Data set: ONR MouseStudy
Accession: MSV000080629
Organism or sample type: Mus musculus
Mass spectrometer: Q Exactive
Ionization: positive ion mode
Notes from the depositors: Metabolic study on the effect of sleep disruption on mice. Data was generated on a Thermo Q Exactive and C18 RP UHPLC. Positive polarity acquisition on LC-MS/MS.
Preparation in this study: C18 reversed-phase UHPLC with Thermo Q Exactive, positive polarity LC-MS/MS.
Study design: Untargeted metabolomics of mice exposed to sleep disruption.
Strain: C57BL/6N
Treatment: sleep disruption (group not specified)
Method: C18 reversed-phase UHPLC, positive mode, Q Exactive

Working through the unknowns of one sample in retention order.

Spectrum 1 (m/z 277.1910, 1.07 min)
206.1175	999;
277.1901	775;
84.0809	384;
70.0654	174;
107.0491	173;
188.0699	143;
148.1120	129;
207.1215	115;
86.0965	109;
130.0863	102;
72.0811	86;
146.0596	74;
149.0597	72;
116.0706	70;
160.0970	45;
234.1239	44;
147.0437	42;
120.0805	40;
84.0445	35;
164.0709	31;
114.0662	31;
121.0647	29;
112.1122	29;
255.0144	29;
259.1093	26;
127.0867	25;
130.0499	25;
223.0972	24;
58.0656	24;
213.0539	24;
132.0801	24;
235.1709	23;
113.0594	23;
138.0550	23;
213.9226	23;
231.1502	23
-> Ion formula probably C16H25N2O2+. Estimated probability 0.66.
Fragment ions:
  277.1901 C16H25N2O2+ (precursor)
  206.1175 C12H16NO2+ (C4H9N lost)
  149.0597 C9H9O2+
  148.1120 C10H14N+
  147.0437 C9H7O2+
  146.0596 C9H8NO+
  130.0863 C6H12NO2+
  120.0805 C8H10N+
  116.0706 C5H10NO2+
  107.0491 C7H7O+
  86.0965 C5H12N+
  84.0809 C5H10N+
  72.0811 C4H10N+
  70.0654 C4H8N+

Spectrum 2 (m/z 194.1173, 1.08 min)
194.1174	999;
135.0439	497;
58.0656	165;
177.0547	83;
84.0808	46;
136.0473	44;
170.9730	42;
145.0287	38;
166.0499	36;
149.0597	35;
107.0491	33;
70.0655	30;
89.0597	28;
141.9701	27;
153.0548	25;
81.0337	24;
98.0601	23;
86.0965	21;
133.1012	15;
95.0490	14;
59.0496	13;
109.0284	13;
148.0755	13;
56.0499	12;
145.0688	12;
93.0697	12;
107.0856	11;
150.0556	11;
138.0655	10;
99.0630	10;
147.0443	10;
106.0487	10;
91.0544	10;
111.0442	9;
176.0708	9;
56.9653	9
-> C11H16NO2+; most likely C11H15NO2 as [M+H]+. No structure assigned. Estimated probability 0.87.
Fragment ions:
  194.1174 C11H16NO2+ (precursor)
  149.0597 C9H9O2+ (C2H7N lost)
  135.0439 C8H7O2+ (C3H9N lost)
  107.0491 C7H7O+ (C4H9NO lost)
  98.0601 C5H8NO+ (C6H8O lost)
  86.0965 C5H12N+
  84.0808 C5H10N+
  81.0337 C5H5O+
  70.0655 C4H8N+
  58.0656 C3H8N+

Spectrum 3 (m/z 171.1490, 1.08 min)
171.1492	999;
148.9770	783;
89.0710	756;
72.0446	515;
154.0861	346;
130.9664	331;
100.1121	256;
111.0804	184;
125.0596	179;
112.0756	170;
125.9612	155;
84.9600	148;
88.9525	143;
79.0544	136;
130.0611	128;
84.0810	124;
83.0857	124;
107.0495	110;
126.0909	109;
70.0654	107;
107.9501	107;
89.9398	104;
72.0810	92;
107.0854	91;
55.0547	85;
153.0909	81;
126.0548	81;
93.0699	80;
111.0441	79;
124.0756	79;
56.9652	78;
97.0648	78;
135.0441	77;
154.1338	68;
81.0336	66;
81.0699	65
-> Ion formula probably C9H19N2O+.

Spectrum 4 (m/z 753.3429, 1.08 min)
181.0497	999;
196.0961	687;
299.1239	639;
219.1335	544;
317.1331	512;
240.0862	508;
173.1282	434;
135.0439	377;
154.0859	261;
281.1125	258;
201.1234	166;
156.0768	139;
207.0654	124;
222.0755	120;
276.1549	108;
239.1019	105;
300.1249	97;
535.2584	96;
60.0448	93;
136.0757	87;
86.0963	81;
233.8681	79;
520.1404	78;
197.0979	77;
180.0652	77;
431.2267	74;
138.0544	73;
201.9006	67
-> Low-mass fragments fit 86.0963 C5H12N+, 60.0448 C2H6NO+. Formula: undetermined. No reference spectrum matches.

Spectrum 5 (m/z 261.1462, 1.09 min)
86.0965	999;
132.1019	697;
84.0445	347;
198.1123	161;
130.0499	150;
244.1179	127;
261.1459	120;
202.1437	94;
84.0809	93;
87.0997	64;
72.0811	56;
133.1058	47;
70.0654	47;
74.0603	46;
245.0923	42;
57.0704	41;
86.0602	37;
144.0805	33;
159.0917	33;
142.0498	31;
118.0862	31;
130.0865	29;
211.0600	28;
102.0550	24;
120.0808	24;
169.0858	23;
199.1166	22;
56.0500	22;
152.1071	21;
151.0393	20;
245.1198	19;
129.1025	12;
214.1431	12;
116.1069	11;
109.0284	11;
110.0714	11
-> [M+H]+ of C11H20N2O5; a weak lead is gamma-Glutamylleucine, CC(C)CC(NC(=O)CCC(N)C(=O)O)C(=O)O or something close to it. Estimated probability 0.65.
Chance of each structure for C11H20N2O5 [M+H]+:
  gamma-Glutamylleucine, CC(C)CC(NC(=O)CCC(N)C(=O)O)C(=O)O, p=0.37
  gamma-Glu-Ile, CCC(C)C(NC(=O)CCC(N)C(=O)O)C(=O)O, p=0.11
  2-[[(4S)-4-amino-4-carboxybutanoyl]amino]hexanoic acid, CCCCC(NC(=O)CCC(N)C(=O)O)C(=O)O, p=0.03
  none of these, p=0.49
Fragment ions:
  261.1459 C11H21N2O5+ (precursor)
  244.1179 C11H18NO5+ (NH3 lost)
  202.1437 C10H20NO3+ (CHNO2 lost)
  198.1123 C10H16NO3+ (CH5NO2 lost)
  132.1019 C6H14NO2+
  130.0499 C5H8NO3+
  86.0965 C5H12N+
  84.0809 C5H10N+
  84.0445 C4H6NO+
  74.0603 C3H8NO+
  72.0811 C4H10N+
  70.0654 C4H8N+
  57.0704 C4H9+

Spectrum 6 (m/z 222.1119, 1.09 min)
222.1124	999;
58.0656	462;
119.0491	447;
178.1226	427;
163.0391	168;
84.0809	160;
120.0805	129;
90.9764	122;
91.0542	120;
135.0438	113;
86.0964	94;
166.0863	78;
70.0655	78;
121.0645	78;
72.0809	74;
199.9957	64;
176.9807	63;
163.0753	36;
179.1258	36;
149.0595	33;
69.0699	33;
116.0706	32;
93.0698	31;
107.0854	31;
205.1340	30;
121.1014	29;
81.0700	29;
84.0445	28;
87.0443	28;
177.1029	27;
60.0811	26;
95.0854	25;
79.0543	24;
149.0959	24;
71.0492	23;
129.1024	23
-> Ion formula probably C12H16NO3+. Estimated probability 0.77.
Fragment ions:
  222.1124 C12H16NO3+ (precursor)
  178.1226 C11H16NO+ (CO2 lost)
  166.0863 C9H12NO2+ (C3H4O lost)
  163.0753 C10H11O2+ (C2H5NO lost)
  163.0391 C9H7O3+ (C3H9N lost)
  149.0959 C10H13O+ (C2H3NO2 lost)
  149.0595 C9H9O2+ (C3H7NO lost)
  135.0438 C8H7O2+ (C4H9NO lost)
  121.0645 C8H9O+
  120.0805 C8H10N+
  119.0491 C8H7O+
  116.0706 C5H10NO2+
  107.0854 C8H11+
  95.0854 C7H11+
  93.0698 C7H9+
  91.0542 C7H7+
  87.0443 C4H7O2+
  86.0964 C5H12N+
  84.0809 C5H10N+
  84.0445 C4H6NO+
  81.0700 C6H9+
  79.0543 C6H7+
  72.0809 C4H10N+
  71.0492 C4H7O+
  70.0655 C4H8N+
  69.0699 C5H9+
  60.0811 C3H10N+
  58.0656 C3H8N+

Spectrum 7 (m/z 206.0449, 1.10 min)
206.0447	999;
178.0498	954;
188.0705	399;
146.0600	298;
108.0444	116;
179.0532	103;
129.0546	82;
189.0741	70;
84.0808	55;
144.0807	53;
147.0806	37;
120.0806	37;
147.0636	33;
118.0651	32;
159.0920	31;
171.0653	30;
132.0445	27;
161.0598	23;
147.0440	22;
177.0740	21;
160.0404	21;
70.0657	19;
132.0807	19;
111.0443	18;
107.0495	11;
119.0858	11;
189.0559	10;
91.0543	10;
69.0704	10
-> [M+H]+ of C10H7NO4, probably xanthurenic acid, O=C(O)c1cc(O)c2cccc(O)c2n1. Likely class: Quinolines and derivatives. Estimated probability 0.74.
Chance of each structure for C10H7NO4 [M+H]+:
  xanthurenic acid, O=C(O)c1cc(O)c2cccc(O)c2n1, p=0.74
  none of these, p=0.26
Fragment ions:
  206.0447 C10H8NO4+ (precursor)
  178.0498 C9H8NO3+ (CO lost)
  108.0444 C6H6NO+ (C4H2O3 lost)

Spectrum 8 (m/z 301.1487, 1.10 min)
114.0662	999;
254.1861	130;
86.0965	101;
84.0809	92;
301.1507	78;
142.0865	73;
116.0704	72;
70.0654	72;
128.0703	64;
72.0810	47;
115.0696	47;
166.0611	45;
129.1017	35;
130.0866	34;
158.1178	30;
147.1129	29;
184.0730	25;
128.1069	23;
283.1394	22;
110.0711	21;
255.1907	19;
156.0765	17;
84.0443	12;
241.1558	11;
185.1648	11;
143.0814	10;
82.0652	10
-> C12H21N4O5+; most likely C12H20N4O5 as [M+H]+. No structure assigned. Estimated probability 0.85.
Fragment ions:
  301.1507 C12H21N4O5+ (precursor)
  166.0611 C7H8N3O2+
  142.0865 C7H12NO2+
  128.0703 C6H10NO2+
  114.0662 C4H8N3O+
  86.0965 C5H12N+
  84.0809 C5H10N+
  72.0810 C4H10N+
  70.0654 C4H8N+

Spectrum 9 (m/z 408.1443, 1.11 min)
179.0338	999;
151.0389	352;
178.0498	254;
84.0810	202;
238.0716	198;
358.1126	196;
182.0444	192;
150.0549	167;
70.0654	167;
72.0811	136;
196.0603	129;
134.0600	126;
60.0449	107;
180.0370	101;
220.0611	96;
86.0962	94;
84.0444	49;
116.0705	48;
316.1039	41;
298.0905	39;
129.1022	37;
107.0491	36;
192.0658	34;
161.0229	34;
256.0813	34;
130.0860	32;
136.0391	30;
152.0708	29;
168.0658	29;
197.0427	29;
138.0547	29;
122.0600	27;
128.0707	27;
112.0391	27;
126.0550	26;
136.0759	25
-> Low-mass fragments fit 86.0962 C5H12N+, 84.0810 C5H10N+, 72.0811 C4H10N+, 70.0654 C4H8N+, 60.0449 C2H6NO+. Possible markers: 84.0810 (lysine or pipecolate immonium), 70.0654 (proline immonium). Formula: undetermined. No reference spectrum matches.

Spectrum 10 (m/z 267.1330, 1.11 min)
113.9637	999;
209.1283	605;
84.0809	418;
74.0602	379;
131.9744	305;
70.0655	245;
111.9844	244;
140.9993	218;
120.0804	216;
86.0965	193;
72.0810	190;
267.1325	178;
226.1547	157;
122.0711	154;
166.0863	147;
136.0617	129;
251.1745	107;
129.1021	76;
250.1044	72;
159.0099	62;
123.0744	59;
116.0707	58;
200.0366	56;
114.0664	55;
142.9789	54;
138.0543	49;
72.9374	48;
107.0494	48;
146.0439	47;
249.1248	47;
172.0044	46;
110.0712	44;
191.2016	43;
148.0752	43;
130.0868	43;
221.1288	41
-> C13H19N2O4+; most likely C13H18N2O4 as [M+H]+. No structure assigned. A better scan would help confirm this. Estimated probability 0.75.
Fragment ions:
  267.1325 C13H19N2O4+ (precursor)
  249.1248 C13H17N2O3+ (H2O lost)
  221.1288 C12H17N2O2+ (CH2O2 lost)
  209.1283 C11H17N2O2+ (C2H2O2 lost)
  166.0863 C9H12NO2+
  148.0752 C9H10NO+
  146.0439 C5H8NO4+
  138.0543 C7H8NO2+
  130.0868 C6H12NO2+
  129.1021 C6H13N2O+
  120.0804 C8H10N+
  116.0707 C5H10NO2+
  107.0494 C7H7O+
  86.0965 C5H12N+
  84.0809 C5H10N+
  74.0602 C3H8NO+
  72.0810 C4H10N+
  70.0655 C4H8N+

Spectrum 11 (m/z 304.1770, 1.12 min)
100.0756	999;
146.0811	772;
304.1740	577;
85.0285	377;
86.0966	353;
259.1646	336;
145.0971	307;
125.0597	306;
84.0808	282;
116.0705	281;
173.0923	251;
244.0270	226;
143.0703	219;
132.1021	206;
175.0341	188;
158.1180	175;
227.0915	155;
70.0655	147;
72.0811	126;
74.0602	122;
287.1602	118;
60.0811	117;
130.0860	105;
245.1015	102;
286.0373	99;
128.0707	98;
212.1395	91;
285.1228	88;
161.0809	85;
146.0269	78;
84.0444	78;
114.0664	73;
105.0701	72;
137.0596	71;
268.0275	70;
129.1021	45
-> Tentatively the lipid CAR 7:1;O2 (C14H25NO6, [M+H]+). Estimated probability 0.70.
Fragment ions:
  304.1740 C14H26NO6+ (precursor)
  245.1015 C11H17O6+ (C3H9N lost)
  227.0915 C11H15O5+ (C3H11NO lost)
  161.0809 C7H13O4+
  158.1180 C8H16NO2+
  146.0811 C6H12NO3+
  143.0703 C7H11O3+
  137.0596 C8H9O2+
  132.1021 C6H14NO2+
  130.0860 C6H12NO2+
  128.0707 C6H10NO2+
  125.0597 C7H9O2+
  116.0705 C5H10NO2+
  105.0701 C8H9+
  100.0756 C5H10NO+
  86.0966 C5H12N+
  85.0285 C4H5O2+
  84.0808 C5H10N+
  84.0444 C4H6NO+
  74.0602 C3H8NO+
  72.0811 C4H10N+
  70.0655 C4H8N+
  60.0811 C3H10N+

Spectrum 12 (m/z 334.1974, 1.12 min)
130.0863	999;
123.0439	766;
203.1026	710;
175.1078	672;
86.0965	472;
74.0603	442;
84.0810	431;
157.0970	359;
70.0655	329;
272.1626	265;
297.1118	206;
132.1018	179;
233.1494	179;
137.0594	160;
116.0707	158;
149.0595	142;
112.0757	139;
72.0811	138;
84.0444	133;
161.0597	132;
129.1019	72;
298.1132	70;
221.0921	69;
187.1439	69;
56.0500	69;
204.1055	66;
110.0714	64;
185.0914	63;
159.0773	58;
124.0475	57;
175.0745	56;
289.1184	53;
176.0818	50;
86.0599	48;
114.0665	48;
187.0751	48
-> [M+H]+ of C14H27N3O6; a weak lead is Thr-Thr-Leu, CC(C)CC(NC(=O)C(NC(=O)C(N)C(C)O)C(C)O)C(=O)O or something close to it. Estimated probability 0.51.
Chance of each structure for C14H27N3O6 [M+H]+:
  Thr-Thr-Leu, CC(C)CC(NC(=O)C(NC(=O)C(N)C(C)O)C(C)O)C(=O)O, p=0.15
  Thr-Thr-Ile, CCC(C)C(NC(=O)C(NC(=O)C(N)C(C)O)C(C)O)C(=O)O, p=0.11
  none of these, p=0.74
Fragment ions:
  233.1494 C10H21N2O4+
  221.0921 C11H13N2O3+
  203.1026 C8H15N2O4+
  187.1439 C9H19N2O2+
  187.0751 C12H11O2+
  185.0914 C8H13N2O3+
  176.0818 C9H10N3O+
  175.1078 C7H15N2O3+
  175.0745 C11H11O2+
  161.0597 C10H9O2+
  159.0773 C6H11N2O3+
  157.0970 C7H13N2O2+
  149.0595 C9H9O2+
  137.0594 C8H9O2+
  132.1018 C6H14NO2+
  130.0863 C6H12NO2+
  129.1019 C6H13N2O+
  123.0439 C7H7O2+
  116.0707 C5H10NO2+
  114.0665 C4H8N3O+
  112.0757 C6H10NO+
  110.0714 C5H8N3+
  86.0965 C5H12N+
  86.0599 C4H8NO+
  84.0810 C5H10N+
  84.0444 C4H6NO+
  74.0603 C3H8NO+
  72.0811 C4H10N+
  70.0655 C4H8N+
  56.0500 C3H6N+

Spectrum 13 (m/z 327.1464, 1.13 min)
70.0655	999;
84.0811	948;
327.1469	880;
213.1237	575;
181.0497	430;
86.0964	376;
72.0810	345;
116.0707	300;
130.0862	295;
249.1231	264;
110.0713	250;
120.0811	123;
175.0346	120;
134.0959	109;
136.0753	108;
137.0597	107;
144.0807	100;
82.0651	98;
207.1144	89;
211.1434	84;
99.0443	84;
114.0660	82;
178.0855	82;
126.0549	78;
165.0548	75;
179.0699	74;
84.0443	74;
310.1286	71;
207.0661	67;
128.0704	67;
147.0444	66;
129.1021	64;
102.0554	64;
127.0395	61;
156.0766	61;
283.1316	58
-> Low-mass fragments fit 144.0807 C10H10N+, 134.0959 C9H12N+, 127.0395 C6H7O3+, 120.0811 C8H10N+, 116.0707 C5H10NO2+, 114.0660 C4H8N3O+, 102.0554 C4H8NO2+, 99.0443 C5H7O2+, 86.0964 C5H12N+, 84.0811 C5H10N+, 84.0443 C4H6NO+, 82.0651 C5H8N+, 72.0810 C4H10N+, 70.0655 C4H8N+. Possible markers: 86.0964 (leucine or isoleucine immonium), 84.0811 (lysine or pipecolate immonium), 70.0655 (proline immonium). Ranked ion formulas (unconfirmed): C15H24N2O4P+, score 0.19. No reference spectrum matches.

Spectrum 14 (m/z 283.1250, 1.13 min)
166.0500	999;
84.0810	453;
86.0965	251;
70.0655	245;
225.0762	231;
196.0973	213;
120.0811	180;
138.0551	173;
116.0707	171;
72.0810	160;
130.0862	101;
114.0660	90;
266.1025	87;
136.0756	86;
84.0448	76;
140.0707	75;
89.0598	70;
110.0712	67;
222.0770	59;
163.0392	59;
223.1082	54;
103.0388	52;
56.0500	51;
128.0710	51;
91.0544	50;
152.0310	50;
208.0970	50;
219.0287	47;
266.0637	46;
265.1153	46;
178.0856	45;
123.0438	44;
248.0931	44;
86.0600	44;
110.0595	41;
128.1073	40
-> Low-mass fragments fit 128.0710 C6H10NO2+, 120.0811 C8H10N+, 116.0707 C5H10NO2+, 114.0660 C4H8N3O+, 103.0388 C4H7O3+, 89.0598 C4H9O2+, 86.0965 C5H12N+, 84.0810 C5H10N+, 84.0448 C4H6NO+, 72.0810 C4H10N+, 70.0655 C4H8N+, 56.0500 C3H6N+. Possible markers: 120.0811 (phenylalanine immonium), 86.0965 (leucine or isoleucine immonium), 84.0810 (lysine or pipecolate immonium). Formula: undetermined. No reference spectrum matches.

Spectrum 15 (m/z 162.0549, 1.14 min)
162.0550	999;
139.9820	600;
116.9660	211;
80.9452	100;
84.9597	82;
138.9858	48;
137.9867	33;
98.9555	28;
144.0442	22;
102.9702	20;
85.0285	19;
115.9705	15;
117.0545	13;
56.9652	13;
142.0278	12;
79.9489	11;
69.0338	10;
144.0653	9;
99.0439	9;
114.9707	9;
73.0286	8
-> Probably not a sample metabolite as such: magnesium adduct ion, MgC3H12N3OS+. Estimated probability 0.56.

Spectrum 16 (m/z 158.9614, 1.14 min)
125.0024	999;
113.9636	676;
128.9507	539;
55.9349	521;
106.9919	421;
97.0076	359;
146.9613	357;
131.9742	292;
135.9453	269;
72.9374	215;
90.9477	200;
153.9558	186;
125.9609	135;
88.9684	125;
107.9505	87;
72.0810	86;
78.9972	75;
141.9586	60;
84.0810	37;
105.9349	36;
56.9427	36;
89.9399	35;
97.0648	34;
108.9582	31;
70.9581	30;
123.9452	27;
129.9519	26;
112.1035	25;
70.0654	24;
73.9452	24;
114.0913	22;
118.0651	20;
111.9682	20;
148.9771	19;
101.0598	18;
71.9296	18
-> Reads as inorganic or metal-containing ion. Estimated probability 0.80.
